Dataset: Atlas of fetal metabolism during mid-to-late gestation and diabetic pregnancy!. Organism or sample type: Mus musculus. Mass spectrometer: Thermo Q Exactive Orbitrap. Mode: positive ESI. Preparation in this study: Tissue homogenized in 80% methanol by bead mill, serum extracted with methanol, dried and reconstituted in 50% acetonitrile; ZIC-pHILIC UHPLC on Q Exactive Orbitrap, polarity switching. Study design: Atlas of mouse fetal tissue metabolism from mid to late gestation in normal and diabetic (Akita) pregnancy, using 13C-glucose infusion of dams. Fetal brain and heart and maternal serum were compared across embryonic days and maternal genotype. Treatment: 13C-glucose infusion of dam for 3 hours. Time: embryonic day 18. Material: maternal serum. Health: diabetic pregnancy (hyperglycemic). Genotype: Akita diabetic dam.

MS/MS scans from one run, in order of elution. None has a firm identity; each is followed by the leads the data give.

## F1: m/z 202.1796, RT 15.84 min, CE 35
56.9835,3 / 62.0607,7 C2H8NO+ / 102.0914,36 C5H12NO+ / 105.8816,4 / 202.1796,100 precursor
Identity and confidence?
[M+H]+ of C11H23NO2, probably 4-Hydroxy-1-(2-hydroxyethyl)-2,2,6,6-tetramethylpiperidine, CC1(C)CC(O)CC(C)(C)N1CCO.
Chance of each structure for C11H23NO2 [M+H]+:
  4-Hydroxy-1-(2-hydroxyethyl)-2,2,6,6-tetramethylpiperidine, CC1(C)CC(O)CC(C)(C)N1CCO, p=77%
  none of these, p=23%

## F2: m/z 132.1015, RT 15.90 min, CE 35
54.0854,16 / 86.0971,100 C5H12N+ (loss of CH2O2) / 114.0650,23
Annotation?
Ion C6H14NO2+, likely [M+H]+ of C6H13NO2; structure open.
Chance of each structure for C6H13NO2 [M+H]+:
  Isoleucine, CCC(C)C(N)C(=O)O, p=27%
  Leucine, CC(C)CC(N)C(=O)O, p=6%
  Norleucine, CCCCC(N)C(=O)O, p=3%
  none of these, p=64%

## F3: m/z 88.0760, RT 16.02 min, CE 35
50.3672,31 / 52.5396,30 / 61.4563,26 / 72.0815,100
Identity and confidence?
Composition C4H10NO+; not identified further. A better scan would help confirm this.

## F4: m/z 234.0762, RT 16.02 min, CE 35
111.0443,3 / 112.0733,14 C4H11NNaO+ / 144.9926,100 C3H6NaO3S+ (loss of C4H11NO) / 155.0703,6 / 159.1154,2 / 163.0042,3 / 173.0813,9 / 217.1069,8 / 234.0751,31 precursor
What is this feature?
[M+Na]+ of C7H17NO4S; best candidate, uncertain: C[N+](C)(CCO)CCCS(=O)(=O)[O-].
Chance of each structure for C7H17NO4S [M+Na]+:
  C[N+](C)(CCO)CCCS(=O)(=O)[O-], p=59%
  none of these, p=41%

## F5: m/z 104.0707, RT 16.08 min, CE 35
50.9429,9 / 57.0341,26 C3H5O+ (loss of CH5NO) / 58.0657,18 C3H8N+ (loss of CH2O2) / 86.0605,100 C4H8NO+ (loss of H2O) / 104.0707,92 precursor
Annotation?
[M+H]+ of C4H9NO2; best candidate, uncertain: 3-aminoisobutanoic acid, CC(CN)C(=O)O.
Chance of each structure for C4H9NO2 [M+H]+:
  3-aminoisobutanoic acid, CC(CN)C(=O)O, p=62%
  none of these, p=38%

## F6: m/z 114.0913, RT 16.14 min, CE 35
66.2032,20 / 70.0658,100 C4H8N+ (loss of C2H4O) / 75.3958,16 / 80.6184,17 / 88.0761,35 C4H10NO+ (loss of C2H2) / 91.2886,24 / 99.0445,20 / 109.2652,19
What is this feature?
Composition C6H12NO+; not identified further.
Chance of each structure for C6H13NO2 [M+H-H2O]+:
  4-(2-Hydroxyethyl)morpholine, OCCN1CCOCC1, p=26%
  none of these, p=74%

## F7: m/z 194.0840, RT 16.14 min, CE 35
71.0733,4 / 72.0813,53 C4H10N+ / 123.0112,29 C3H7O3S+ (loss of C4H9N) / 135.0444,12 / 141.0208,4 / 147.0806,13 / 186.0529,4 / 194.0843,100 precursor
What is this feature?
Tentative composition C7H16NO3S+.

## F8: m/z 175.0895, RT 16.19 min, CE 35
60.0562,8 / 70.0657,10 C4H8N+ / 88.0219,100 C3H6NS+ (loss of C4H9NO) / 116.0708,20 / 130.0318,96 C5H8NOS+ (loss of C2H7N) / 159.0943,5
Annotation?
[M+H]+ of C7H14N2OS; best candidate, uncertain: N,N-dimethylmorpholine-4-carbothioamide, CN(C)C(=S)N1CCOCC1.
Chance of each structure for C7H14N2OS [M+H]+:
  N,N-dimethylmorpholine-4-carbothioamide, CN(C)C(=S)N1CCOCC1, p=57%
  none of these, p=43%

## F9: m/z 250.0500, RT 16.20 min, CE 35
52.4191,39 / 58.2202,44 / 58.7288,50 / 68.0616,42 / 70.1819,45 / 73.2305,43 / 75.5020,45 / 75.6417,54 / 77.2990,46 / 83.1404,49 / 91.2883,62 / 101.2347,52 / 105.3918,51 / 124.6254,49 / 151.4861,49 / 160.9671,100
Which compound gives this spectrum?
Composition C7H17KNO4S+; not identified further. Another ion of the same compound would help confirm this. Some main peaks are unassigned, so the spectrum may be mixed.

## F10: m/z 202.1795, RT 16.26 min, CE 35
62.0607,5 C2H8NO+ / 66.8843,3 / 76.8737,3 / 102.0915,38 C5H12NO+ / 123.1177,4 C9H15+ (loss of C2H9NO2) / 143.0316,5 / 173.8061,4 / 202.1796,100 precursor
Identity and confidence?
[M+H]+ of C11H23NO2, probably 4-Hydroxy-1-(2-hydroxyethyl)-2,2,6,6-tetramethylpiperidine, CC1(C)CC(O)CC(C)(C)N1CCO.
Chance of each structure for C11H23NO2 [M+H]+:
  4-Hydroxy-1-(2-hydroxyethyl)-2,2,6,6-tetramethylpiperidine, CC1(C)CC(O)CC(C)(C)N1CCO, p=75%
  1-(2-hydroxyethyl)-2,2,5,6-tetramethylpiperidin-4-ol, CC1C(O)CC(C)(C)N(CCO)C1C, p=4%
  1-(2-hydroxyethyl)-2,2,5,5-tetramethylpiperidin-4-ol, CC1(C)CN(CCO)C(C)(C)CC1O, p=4%
  none of these, p=17%

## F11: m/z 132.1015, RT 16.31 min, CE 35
60.8702,20 / 74.8517,16 / 86.0968,100 C5H12N+ (loss of CH2O2) / 91.2844,29 / 91.2889,22
Annotation?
Ion C6H14NO2+, likely [M+H]+ of C6H13NO2; structure open. A better scan would help confirm this.
Chance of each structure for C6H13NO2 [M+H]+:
  Leucine, CC(C)CC(N)C(=O)O, p=45%
  2-(propylamino)propanoic acid, CCCNC(C)C(=O)O, p=4%
  2-(propan-2-ylamino)propanoic acid, CC(C)NC(C)C(=O)O, p=3%
  none of these, p=48%

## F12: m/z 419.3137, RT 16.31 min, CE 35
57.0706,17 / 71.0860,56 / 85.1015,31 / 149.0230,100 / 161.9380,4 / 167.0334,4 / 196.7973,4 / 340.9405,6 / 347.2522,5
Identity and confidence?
Tentative formulas, best first: C26H43O4+ 0.89. The first would be C26H42O4 as [M+H]+. Under C26H43O4+: peaks explained: 167.0334 C8H7O4+, 149.0230 C8H5O3+, 85.1015 C6H13+, 71.0860 C5H11+, 57.0706 C4H9+. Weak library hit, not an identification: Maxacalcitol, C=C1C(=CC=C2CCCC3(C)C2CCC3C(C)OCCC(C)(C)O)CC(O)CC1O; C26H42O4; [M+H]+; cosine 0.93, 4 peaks.

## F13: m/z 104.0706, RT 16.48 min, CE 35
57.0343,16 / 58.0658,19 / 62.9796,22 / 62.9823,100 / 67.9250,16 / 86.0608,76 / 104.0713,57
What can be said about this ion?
Tentative composition C4H10NO2+.

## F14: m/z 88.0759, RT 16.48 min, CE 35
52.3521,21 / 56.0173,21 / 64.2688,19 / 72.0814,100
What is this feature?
Composition C4H10NO+; not identified further. A better scan would help confirm this.

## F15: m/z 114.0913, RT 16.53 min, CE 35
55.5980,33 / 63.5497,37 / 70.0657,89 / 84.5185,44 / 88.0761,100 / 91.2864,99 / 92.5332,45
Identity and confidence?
Ion C6H12NO+, likely [M+H]+ of C6H11NO; structure open. Some main peaks are unassigned, so the spectrum may be mixed.
